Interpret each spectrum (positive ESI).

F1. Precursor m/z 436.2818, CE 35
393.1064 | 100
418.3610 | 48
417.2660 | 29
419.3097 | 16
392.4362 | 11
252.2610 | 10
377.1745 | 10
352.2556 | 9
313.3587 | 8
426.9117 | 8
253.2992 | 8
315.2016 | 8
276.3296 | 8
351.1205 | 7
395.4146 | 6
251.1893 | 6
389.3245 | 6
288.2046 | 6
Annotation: Tentative composition C21H43NO6P+. Another ion of the same compound would help confirm this. Some main peaks are unassigned, so the spectrum may be mixed. Observed at 5019 s.

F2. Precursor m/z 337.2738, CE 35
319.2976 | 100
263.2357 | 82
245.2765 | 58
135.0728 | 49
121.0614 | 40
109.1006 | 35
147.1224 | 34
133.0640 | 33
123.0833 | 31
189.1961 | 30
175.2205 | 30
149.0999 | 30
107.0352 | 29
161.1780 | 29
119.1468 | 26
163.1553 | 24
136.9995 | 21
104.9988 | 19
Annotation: Tentative composition C21H37O3+. Some main peaks are unassigned, so the spectrum may be mixed. Observed at 5020 s.

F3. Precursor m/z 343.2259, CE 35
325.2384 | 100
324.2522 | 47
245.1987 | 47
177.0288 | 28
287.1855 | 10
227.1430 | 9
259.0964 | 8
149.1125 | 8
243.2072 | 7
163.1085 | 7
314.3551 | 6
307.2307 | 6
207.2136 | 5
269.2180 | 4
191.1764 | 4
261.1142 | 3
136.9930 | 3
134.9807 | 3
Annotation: Tentative composition C22H31O3+. This scan alone may not settle the call. Some main peaks are unassigned, so the spectrum may be mixed. The spectrum may be mixed. Observed at 5035 s.

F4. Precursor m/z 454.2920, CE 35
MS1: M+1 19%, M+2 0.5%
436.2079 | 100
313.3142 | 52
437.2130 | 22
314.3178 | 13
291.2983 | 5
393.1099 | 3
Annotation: Tentative composition C21H45NO7P+. This scan alone may not settle the call. Some main peaks are unassigned, so the spectrum may be mixed. Observed at 5037 s.

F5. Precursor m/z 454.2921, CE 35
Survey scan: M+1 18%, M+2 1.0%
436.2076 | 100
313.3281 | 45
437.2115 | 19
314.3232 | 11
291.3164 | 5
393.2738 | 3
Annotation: Tentative composition C21H45NO7P+. This scan alone may not settle the call. Some main peaks are unassigned, so the spectrum may be mixed. Observed at 5039 s.

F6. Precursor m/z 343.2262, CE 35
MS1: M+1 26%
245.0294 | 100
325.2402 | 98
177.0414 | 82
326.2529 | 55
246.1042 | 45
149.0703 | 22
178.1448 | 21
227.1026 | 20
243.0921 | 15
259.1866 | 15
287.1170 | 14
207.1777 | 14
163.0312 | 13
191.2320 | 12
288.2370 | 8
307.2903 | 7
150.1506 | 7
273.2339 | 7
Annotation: Tentative composition C22H31O3+. This scan alone may not settle the call. Some main peaks are unassigned, so the spectrum may be mixed. Observed at 5040 s.

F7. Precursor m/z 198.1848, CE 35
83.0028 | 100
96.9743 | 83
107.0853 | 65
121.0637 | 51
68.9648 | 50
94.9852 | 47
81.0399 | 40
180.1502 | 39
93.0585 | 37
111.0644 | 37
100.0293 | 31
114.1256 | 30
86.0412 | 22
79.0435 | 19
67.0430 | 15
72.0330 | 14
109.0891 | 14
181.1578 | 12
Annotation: Tentative composition C12H24NO+. Some main peaks are unassigned, so the spectrum may be mixed. Observed at 5041 s.

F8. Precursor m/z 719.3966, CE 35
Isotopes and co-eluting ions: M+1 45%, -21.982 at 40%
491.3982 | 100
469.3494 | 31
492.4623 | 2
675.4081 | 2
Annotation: Unknown. Observed at 5047 s.

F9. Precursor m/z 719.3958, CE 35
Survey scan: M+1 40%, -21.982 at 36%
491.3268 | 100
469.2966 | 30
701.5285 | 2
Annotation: Formula candidates: C37H60NaO12+ (73% of fragment height). Observed at 5049 s.

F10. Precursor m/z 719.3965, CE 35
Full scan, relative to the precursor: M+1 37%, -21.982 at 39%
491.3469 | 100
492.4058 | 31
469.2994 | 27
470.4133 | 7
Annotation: Not annotated. Observed at 5053 s.

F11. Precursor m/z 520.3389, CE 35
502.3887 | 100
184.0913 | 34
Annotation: Tentative composition C26H51NO7P+. This scan alone may not settle the call. Some main peaks are unassigned, so the spectrum may be mixed. The spectrum may be mixed. Observed at 5061 s.

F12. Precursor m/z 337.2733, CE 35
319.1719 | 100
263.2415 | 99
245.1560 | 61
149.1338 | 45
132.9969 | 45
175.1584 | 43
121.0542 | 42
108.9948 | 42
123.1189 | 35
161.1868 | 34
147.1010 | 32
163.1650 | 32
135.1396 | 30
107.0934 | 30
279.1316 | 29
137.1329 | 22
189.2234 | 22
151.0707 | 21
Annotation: Tentative composition C21H37O3+. Some main peaks are unassigned, so the spectrum may be mixed. Observed at 5064 s.

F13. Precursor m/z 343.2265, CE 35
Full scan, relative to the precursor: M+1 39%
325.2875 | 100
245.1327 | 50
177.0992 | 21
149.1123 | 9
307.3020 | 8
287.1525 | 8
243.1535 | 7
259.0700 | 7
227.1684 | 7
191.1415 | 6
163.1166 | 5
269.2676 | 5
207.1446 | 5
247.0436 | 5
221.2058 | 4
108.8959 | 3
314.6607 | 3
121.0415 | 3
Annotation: Tentative composition C22H31O3+. This scan alone may not settle the call. Some main peaks are unassigned, so the spectrum may be mixed. Observed at 5068 s.

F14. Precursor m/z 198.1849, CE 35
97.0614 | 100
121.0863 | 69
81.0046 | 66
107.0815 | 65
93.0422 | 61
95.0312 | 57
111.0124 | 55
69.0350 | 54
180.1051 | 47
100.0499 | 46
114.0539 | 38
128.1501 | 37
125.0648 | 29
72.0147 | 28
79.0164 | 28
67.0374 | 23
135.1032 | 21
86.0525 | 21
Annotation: Not annotated. Observed at 5075 s.

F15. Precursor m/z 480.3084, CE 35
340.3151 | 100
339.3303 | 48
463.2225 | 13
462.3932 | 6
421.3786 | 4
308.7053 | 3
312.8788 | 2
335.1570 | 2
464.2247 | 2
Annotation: Tentative composition C23H47NO7P+. The spectrum may be mixed. Observed at 5077 s.

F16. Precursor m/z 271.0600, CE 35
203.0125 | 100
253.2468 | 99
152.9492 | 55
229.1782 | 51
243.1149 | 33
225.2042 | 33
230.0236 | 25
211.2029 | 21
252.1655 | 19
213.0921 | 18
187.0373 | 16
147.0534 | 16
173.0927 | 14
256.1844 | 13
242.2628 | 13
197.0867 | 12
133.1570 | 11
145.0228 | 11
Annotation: Tentative composition C15H11O5+. Some main peaks are unassigned, so the spectrum may be mixed. The spectrum may be mixed. Observed at 5077 s.

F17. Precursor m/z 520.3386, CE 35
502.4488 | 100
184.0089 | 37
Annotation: Tentative composition C26H51NO7P+. This scan alone may not settle the call. Some main peaks are unassigned, so the spectrum may be mixed. The spectrum may be mixed. Observed at 5096 s.

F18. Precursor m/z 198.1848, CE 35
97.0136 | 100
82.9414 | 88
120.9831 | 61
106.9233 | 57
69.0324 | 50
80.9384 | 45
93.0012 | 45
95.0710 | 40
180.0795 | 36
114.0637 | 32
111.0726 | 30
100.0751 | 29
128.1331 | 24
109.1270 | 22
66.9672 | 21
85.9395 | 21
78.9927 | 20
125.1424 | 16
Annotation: Tentative composition C12H24NO+. This scan alone may not settle the call. Some main peaks are unassigned, so the spectrum may be mixed. The spectrum may be mixed. Observed at 5112 s.

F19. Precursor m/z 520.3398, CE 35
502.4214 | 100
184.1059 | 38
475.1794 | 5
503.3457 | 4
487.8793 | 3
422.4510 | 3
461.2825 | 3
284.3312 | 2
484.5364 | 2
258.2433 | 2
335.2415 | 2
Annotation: Tentative composition C26H51NO7P+. Some main peaks are unassigned, so the spectrum may be mixed. The spectrum may be mixed. Observed at 5134 s.

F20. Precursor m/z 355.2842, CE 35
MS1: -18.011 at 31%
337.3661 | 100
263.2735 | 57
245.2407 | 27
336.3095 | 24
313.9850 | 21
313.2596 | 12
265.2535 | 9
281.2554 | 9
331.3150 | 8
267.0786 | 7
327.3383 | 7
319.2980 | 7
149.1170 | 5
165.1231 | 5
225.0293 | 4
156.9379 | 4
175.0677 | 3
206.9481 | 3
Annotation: Tentative composition C21H39O4+. Some main peaks are unassigned, so the spectrum may be mixed. Observed at 5139 s.

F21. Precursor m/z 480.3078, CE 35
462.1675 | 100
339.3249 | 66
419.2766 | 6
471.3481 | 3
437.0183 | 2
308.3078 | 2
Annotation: Tentative composition C23H47NO7P+. Some main peaks are unassigned, so the spectrum may be mixed. The spectrum may be mixed. Observed at 5142 s.

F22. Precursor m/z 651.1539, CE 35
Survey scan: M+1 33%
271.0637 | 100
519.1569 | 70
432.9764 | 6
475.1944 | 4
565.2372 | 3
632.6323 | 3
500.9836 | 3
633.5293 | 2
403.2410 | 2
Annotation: Formula candidates: C33H33O10P2+ (73% of fragment height). Observed at 5147 s.

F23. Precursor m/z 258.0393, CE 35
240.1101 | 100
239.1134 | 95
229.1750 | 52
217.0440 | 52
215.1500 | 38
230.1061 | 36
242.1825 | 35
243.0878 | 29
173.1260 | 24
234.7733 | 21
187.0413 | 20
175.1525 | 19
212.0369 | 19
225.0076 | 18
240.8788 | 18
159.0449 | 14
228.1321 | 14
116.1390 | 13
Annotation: No confident match or formula. Observed at 5162 s.

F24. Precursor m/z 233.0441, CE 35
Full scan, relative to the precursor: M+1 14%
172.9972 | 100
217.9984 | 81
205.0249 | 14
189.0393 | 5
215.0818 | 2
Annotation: Tentative composition C12H9O5+. This scan alone may not settle the call. Some main peaks are unassigned, so the spectrum may be mixed. Observed at 5174 s.

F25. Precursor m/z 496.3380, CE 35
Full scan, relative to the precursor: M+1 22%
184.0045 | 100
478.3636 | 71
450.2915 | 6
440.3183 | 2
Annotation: Tentative composition C24H51NO7P+. This scan alone may not settle the call. Observed at 5190 s.

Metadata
Listed for the study as a whole: Petroselinum crispum, blank sample
MS platform: LTQ-FT (Thermo Fisher Scientific)
This injection: tissue: shoot; organism: Petroselinum crispum; treatment: cultivation shelf grown; cultivar: Paramount
Study: LC-MS analysis of parsley
